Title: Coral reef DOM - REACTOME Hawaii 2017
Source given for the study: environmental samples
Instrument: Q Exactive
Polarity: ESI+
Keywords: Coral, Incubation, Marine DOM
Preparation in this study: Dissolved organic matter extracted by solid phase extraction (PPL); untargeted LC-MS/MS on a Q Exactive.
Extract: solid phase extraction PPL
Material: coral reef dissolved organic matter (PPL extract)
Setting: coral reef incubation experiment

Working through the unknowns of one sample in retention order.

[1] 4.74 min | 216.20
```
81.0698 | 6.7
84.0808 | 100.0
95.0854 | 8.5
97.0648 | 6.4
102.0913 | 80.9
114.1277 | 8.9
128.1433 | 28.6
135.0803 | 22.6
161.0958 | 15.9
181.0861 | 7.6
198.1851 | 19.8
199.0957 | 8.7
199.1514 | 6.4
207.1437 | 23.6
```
No confident match or formula.

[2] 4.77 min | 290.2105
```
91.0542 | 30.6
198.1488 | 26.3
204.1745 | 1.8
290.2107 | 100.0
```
Small ions: 91.0542 C7H7+. Commonly read as 91.0542 (benzyl or tropylium), though other structures fit.

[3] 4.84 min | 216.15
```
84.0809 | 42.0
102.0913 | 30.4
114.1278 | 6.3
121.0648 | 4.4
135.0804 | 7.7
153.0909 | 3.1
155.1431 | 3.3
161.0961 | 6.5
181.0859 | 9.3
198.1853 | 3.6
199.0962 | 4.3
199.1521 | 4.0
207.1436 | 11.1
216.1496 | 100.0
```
Small ions: 155.1431 C10H19O+, 114.1278 C7H16N+, 84.0809 C5H10N+. Commonly read as 84.0809 (lysine or pipecolate immonium), though other structures fit.

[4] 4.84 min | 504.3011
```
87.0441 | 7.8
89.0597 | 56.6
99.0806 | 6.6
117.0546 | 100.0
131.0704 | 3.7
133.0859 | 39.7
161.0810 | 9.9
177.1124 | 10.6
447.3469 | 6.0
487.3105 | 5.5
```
Small ions: 133.0859 C6H13O3+, 117.0546 C5H9O3+, 99.0806 C6H11O+, 89.0597 C4H9O2+, 87.0441 C4H7O2+. Commonly read as 133.0859 (polyethylene glycol unit), 89.0597 (polyethylene glycol unit), though other structures fit.

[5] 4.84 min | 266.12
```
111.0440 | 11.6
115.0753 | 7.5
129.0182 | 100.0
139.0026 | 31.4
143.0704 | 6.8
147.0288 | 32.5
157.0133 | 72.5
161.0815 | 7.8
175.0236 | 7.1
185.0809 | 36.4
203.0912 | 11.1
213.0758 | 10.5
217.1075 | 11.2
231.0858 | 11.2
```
Small ions: 111.0440 C6H7O2+.

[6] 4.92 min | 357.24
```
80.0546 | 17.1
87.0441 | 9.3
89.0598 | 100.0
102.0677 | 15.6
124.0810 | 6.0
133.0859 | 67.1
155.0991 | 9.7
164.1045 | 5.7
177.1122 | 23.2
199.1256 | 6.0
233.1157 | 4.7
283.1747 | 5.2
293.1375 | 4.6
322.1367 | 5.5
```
Small ions: 133.0859 C6H13O3+, 89.0598 C4H9O2+, 87.0441 C4H7O2+. Commonly read as 133.0859 (polyethylene glycol unit), 89.0598 (polyethylene glycol unit), though other structures fit.

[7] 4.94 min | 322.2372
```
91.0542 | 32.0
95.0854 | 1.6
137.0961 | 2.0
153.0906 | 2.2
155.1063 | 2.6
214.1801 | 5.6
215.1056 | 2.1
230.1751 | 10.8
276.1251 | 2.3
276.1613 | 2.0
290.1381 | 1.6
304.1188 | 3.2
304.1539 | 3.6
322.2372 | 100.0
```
Small ions: 137.0961 C9H13O+, 95.0854 C7H11+, 91.0542 C7H7+. Commonly read as 91.0542 (benzyl or tropylium), though other structures fit.

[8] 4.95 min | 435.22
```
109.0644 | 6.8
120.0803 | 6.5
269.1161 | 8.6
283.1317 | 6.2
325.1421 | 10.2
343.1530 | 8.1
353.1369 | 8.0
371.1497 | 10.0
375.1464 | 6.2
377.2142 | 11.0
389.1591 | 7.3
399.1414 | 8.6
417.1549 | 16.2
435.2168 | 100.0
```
Small ions: 120.0803 C8H10N+. Commonly read as 120.0803 (phenylalanine immonium), though other structures fit.

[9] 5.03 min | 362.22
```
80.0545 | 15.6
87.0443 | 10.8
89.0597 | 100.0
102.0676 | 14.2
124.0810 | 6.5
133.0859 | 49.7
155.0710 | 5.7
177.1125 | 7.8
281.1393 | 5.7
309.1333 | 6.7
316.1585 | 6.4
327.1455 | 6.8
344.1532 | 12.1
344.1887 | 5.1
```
Small ions: 155.0710 C8H11O3+, 133.0859 C6H13O3+, 89.0597 C4H9O2+, 87.0443 C4H7O2+. Commonly read as 133.0859 (polyethylene glycol unit), 89.0597 (polyethylene glycol unit), though other structures fit.

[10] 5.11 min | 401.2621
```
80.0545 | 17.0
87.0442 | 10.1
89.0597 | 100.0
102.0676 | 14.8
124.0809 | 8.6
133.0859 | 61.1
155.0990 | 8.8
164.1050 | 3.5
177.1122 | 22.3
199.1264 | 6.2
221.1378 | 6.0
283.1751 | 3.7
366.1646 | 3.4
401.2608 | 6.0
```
Small ions: 133.0859 C6H13O3+, 89.0597 C4H9O2+, 87.0442 C4H7O2+. Commonly read as 133.0859 (polyethylene glycol unit), 89.0597 (polyethylene glycol unit), though other structures fit.

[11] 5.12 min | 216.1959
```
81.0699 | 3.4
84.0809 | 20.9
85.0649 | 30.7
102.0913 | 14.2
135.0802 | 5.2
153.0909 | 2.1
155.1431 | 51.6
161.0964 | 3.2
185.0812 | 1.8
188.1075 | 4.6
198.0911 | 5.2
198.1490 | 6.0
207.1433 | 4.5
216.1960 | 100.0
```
Small ions: 155.1431 C10H19O+, 102.0913 C5H12NO+, 85.0649 C5H9O+, 84.0809 C5H10N+. Commonly read as 84.0809 (lysine or pipecolate immonium), though other structures fit.

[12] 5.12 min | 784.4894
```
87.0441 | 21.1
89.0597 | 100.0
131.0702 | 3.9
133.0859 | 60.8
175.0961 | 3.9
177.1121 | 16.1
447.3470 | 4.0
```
Small ions: 133.0859 C6H13O3+, 89.0597 C4H9O2+, 87.0441 C4H7O2+. Commonly read as 133.0859 (polyethylene glycol unit), 89.0597 (polyethylene glycol unit), though other structures fit. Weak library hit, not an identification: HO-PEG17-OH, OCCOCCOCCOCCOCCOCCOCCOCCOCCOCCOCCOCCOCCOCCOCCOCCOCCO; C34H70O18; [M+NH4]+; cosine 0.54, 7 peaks.

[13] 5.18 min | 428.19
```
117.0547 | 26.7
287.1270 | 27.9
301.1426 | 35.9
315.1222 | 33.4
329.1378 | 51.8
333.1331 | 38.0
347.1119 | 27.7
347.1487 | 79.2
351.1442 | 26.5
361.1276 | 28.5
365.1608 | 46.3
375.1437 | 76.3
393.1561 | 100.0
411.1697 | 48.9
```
Small ions: 117.0547 C5H9O3+.

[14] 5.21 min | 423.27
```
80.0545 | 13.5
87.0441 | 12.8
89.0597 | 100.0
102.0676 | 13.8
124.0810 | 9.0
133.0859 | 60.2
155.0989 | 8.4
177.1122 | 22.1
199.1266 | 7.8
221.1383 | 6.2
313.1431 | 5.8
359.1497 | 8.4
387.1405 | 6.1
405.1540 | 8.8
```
Small ions: 133.0859 C6H13O3+, 89.0597 C4H9O2+, 87.0441 C4H7O2+. Commonly read as 133.0859 (polyethylene glycol unit), 89.0597 (polyethylene glycol unit), though other structures fit.

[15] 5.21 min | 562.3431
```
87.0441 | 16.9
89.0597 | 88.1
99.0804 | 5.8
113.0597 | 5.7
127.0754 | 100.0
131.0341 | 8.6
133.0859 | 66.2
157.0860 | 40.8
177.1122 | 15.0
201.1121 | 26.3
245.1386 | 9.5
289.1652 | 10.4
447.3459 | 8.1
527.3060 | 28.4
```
Small ions: 157.0860 C8H13O3+, 133.0859 C6H13O3+, 127.0754 C7H11O2+, 113.0597 C6H9O2+, 99.0804 C6H11O+, 89.0597 C4H9O2+, 87.0441 C4H7O2+. Commonly read as 133.0859 (polyethylene glycol unit), 89.0597 (polyethylene glycol unit), though other structures fit.
